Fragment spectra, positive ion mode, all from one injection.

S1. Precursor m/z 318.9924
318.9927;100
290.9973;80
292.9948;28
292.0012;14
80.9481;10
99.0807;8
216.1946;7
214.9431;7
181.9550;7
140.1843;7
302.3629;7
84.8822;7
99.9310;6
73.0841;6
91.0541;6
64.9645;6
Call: Tentative composition C16H9Cl2O3+. Another ion of the same compound would help confirm this. Estimated probability 0.62. tR 284 s.
Annotated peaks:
- 290.9973 = C15H9Cl2O2+ (CO lost)
- 318.9927 = precursor

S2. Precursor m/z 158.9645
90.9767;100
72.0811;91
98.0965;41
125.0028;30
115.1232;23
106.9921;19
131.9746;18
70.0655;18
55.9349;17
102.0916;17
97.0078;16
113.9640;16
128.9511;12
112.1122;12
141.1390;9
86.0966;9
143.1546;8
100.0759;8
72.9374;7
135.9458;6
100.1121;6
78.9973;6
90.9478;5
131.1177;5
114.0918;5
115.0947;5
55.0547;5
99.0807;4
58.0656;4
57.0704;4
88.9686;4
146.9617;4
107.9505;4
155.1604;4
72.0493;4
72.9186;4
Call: No formula scored well. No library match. tR 288 s.

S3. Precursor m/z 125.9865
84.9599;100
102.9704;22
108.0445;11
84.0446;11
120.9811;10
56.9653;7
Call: Reads as calcium adduct ion (CaC3H4NO2+). Estimated probability 0.65. tR 289 s.

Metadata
Species: Homo sapiens
Acquired on: Q Exactive
Preparation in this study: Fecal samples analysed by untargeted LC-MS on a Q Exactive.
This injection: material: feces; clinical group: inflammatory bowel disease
Data set: IBD Stool Samples Metabolomics
